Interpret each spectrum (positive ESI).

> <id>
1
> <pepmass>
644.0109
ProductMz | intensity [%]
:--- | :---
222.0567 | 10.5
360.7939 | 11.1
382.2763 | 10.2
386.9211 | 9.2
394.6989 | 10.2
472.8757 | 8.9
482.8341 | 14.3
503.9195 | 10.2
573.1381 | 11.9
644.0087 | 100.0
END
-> Reads as inorganic or metal-containing ion. Estimated probability 0.65. Observed at 1.9 min.

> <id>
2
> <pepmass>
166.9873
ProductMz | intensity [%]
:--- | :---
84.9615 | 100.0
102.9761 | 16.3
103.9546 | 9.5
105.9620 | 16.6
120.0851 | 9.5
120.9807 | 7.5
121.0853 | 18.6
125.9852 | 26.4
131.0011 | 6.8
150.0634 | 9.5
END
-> Reads as inorganic or metal-containing ion. A better scan would help confirm this. Estimated probability 0.78. Observed at 1.9 min.

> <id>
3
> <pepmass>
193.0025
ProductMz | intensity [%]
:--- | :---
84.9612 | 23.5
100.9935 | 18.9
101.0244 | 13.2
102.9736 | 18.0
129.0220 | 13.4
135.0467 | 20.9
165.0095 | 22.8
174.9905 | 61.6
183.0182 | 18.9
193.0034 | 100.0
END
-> Neutral losses: CO to 165.0095. By mass alone: 101.0244 C4H5O3+. Observed at 1.9 min.

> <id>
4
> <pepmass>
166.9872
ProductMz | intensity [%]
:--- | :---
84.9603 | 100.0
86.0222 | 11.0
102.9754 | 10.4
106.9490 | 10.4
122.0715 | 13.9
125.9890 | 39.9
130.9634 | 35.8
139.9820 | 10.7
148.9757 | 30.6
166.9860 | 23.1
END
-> Reads as inorganic or metal-containing ion. Estimated probability 0.80. Observed at 1.9 min.

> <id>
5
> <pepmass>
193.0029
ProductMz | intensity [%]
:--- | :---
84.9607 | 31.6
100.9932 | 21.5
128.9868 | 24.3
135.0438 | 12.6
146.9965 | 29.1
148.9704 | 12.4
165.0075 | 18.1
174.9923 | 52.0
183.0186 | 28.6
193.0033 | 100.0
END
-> Neutral losses: H2O to 174.9923, CH2O2 + H2O to 128.9868. Observed at 1.9 min.

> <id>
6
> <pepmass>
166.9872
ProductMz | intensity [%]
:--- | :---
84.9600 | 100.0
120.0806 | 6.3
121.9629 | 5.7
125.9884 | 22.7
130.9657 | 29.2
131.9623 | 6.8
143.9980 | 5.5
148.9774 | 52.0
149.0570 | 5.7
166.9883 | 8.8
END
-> Reads as inorganic or metal-containing ion. Estimated probability 0.80. Observed at 2.0 min.

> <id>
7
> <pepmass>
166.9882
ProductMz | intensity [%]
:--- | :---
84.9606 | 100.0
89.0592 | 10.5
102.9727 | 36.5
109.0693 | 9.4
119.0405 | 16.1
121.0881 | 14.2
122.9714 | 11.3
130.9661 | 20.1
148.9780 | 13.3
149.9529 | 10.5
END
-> Reads as inorganic or metal-containing ion. Estimated probability 0.65. Observed at 2.0 min.

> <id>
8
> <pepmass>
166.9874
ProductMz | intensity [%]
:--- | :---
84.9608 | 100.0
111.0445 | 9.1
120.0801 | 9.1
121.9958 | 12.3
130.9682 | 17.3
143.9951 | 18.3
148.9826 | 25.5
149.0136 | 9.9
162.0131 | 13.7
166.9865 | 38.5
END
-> Reads as inorganic or metal-containing ion. Estimated probability 0.80. Observed at 2.0 min.

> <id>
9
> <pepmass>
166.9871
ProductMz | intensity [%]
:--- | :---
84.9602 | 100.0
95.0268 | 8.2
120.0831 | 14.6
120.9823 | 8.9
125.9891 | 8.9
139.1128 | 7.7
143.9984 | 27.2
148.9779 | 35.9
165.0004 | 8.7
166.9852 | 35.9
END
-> Reads as inorganic or metal-containing ion. Estimated probability 0.80. Observed at 2.0 min.

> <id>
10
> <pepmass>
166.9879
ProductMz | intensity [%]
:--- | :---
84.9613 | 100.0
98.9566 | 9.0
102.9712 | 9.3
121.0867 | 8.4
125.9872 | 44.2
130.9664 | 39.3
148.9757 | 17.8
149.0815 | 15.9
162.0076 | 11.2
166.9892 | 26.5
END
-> Reads as inorganic or metal-containing ion. Estimated probability 0.80. Observed at 2.0 min.

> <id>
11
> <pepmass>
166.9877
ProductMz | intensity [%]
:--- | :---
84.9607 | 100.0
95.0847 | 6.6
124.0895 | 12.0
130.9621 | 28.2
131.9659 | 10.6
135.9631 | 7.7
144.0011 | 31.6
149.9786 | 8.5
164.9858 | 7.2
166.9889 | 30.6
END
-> Reads as inorganic or metal-containing ion. Estimated probability 0.80. Observed at 2.1 min.

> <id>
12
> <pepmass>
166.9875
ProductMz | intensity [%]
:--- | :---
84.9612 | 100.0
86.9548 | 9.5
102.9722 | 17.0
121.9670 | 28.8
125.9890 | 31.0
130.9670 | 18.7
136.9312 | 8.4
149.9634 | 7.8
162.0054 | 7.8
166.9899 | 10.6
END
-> Reads as inorganic or metal-containing ion. Estimated probability 0.80. Observed at 2.1 min.

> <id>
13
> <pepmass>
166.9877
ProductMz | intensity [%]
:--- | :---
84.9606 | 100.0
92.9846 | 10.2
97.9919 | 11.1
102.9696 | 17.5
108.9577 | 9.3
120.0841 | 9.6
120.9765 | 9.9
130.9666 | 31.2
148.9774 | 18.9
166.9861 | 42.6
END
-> Reads as inorganic or metal-containing ion. Estimated probability 0.80. Observed at 2.1 min.

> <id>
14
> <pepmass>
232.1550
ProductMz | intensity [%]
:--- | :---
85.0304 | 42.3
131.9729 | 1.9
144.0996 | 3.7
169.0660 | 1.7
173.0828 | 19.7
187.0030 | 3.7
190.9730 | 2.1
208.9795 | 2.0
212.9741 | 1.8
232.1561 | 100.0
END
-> Ion formula C11H22NO4+; adduct and structure open. A better scan would help confirm this. Observed at 2.1 min.

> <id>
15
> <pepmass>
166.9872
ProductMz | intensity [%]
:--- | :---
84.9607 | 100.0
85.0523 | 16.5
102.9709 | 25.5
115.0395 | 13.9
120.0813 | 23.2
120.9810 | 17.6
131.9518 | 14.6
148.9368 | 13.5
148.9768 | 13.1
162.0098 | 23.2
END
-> Reads as inorganic or metal-containing ion. Estimated probability 0.65. Observed at 2.1 min.

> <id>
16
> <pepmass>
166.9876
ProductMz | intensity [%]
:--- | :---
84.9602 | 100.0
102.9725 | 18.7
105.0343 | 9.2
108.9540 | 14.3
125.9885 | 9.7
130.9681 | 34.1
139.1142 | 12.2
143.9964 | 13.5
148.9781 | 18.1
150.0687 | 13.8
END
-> Reads as inorganic or metal-containing ion. Estimated probability 0.80. Observed at 2.2 min.

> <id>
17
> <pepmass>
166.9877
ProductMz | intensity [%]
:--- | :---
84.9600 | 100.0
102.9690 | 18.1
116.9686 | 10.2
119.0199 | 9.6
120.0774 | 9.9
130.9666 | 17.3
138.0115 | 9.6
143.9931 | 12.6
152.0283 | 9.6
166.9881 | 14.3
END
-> Reads as inorganic or metal-containing ion. Estimated probability 0.80. Observed at 2.2 min.

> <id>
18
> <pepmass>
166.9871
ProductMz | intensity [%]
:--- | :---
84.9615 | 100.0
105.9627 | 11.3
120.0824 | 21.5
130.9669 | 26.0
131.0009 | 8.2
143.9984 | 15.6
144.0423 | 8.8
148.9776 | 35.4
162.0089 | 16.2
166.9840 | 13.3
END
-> Reads as inorganic or metal-containing ion. Estimated probability 0.80. Observed at 2.2 min.

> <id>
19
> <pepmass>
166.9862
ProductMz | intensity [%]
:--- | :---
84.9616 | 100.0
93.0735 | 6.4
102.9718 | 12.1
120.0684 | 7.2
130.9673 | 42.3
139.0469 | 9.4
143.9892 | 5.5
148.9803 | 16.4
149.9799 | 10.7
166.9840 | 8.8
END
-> Reads as inorganic or metal-containing ion. Estimated probability 0.80. Observed at 2.2 min.

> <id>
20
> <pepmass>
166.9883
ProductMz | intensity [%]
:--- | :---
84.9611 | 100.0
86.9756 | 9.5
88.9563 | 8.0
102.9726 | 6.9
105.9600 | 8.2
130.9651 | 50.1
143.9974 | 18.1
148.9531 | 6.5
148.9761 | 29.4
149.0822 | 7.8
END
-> Reads as inorganic or metal-containing ion. Estimated probability 0.80. Observed at 2.2 min.

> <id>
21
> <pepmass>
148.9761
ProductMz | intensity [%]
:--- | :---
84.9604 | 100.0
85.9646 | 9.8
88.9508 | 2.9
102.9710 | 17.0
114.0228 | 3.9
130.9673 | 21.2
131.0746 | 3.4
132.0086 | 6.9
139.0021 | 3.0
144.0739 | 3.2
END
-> Likely iron adduct ion: FeC2H7NO3+. Estimated probability 0.96. Observed at 2.2 min.

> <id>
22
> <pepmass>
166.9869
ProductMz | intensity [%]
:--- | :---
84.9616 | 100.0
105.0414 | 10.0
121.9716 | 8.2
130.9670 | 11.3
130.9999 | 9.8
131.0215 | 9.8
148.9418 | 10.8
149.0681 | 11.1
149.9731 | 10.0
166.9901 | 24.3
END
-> Reads as inorganic or metal-containing ion. Estimated probability 0.80. Observed at 2.2 min.

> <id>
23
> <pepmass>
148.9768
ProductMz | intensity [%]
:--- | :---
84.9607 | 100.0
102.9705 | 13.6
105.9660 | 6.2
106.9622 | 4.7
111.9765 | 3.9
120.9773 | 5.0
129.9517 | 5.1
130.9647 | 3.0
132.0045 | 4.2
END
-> Likely iron adduct ion: FeC2H7NO3+. Estimated probability 0.96. Observed at 2.3 min.

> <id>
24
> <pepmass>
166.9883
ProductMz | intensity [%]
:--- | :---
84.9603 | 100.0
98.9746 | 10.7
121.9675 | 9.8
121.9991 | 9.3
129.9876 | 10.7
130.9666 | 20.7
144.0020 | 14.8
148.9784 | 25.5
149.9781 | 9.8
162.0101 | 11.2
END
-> Reads as inorganic or metal-containing ion. Estimated probability 0.80. Observed at 2.3 min.

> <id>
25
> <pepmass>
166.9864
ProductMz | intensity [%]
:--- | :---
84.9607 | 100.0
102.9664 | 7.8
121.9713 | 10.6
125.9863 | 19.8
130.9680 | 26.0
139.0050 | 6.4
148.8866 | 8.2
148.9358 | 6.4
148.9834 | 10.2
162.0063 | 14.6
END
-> Reads as inorganic or metal-containing ion. Estimated probability 0.80. Observed at 2.3 min.

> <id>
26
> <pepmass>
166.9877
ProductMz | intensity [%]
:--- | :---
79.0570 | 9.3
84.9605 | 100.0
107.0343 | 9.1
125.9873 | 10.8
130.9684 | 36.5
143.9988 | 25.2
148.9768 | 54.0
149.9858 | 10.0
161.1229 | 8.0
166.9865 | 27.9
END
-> Reads as inorganic or metal-containing ion. Estimated probability 0.80. Observed at 2.3 min.

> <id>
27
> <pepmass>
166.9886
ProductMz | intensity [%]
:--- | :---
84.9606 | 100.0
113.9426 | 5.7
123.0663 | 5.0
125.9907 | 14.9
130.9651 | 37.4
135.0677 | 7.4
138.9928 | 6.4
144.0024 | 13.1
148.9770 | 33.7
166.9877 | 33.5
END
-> Reads as inorganic or metal-containing ion. Estimated probability 0.80. Observed at 2.4 min.

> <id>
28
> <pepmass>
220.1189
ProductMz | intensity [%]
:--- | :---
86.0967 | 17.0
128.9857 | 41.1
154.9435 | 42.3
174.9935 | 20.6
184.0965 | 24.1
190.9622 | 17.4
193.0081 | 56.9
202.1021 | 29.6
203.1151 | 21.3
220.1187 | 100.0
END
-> Ion formula C9H18NO5+; adduct and structure open. A better scan would help confirm this. Much of the strong signal is not assigned to this ion. Observed at 2.4 min.

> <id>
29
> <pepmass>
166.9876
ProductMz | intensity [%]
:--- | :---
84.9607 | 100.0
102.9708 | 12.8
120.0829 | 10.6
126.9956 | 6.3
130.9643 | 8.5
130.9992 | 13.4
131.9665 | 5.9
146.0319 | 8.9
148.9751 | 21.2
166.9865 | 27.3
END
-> Reads as inorganic or metal-containing ion. Estimated probability 0.80. Observed at 2.4 min.

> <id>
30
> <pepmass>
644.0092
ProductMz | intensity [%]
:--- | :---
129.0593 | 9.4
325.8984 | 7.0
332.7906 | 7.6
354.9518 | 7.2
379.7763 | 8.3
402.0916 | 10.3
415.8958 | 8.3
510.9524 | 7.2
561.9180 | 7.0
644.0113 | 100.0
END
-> Reads as inorganic or metal-containing ion. Estimated probability 0.65. Observed at 2.4 min.

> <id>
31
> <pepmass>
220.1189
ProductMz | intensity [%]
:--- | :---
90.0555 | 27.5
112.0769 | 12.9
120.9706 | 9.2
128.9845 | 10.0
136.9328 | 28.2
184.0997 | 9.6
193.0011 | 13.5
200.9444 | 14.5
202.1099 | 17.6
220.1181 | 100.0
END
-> Ion formula probably C9H18NO5+. A better scan would help confirm this. Observed at 2.4 min.

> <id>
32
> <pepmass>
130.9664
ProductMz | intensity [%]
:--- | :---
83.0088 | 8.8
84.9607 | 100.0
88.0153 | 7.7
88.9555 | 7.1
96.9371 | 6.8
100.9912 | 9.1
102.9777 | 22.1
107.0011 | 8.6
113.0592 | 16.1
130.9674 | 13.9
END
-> Reads as inorganic or metal-containing ion. A better scan would help confirm this. Estimated probability 0.78. Observed at 2.4 min.

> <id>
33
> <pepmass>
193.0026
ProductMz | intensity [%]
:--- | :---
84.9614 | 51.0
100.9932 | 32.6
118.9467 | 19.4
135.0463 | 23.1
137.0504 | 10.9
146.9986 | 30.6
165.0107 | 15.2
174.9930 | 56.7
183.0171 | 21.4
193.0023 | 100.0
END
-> Neutral losses: H2O to 174.9930, CH2O2 to 146.9986. Observed at 2.5 min.

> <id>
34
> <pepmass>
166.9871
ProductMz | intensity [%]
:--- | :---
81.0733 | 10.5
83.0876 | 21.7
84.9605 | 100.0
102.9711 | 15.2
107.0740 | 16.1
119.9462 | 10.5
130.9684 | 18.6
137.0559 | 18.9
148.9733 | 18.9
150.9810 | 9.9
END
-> Reads as inorganic or metal-containing ion. Estimated probability 0.80. Observed at 2.5 min.

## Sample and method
Organism or sample type: Mus musculus
MS platform: maXis 4G
This injection: extract: methanol; dose: undiluted; material: portal vein blood plasma; setting: specific-pathogen-free
Title: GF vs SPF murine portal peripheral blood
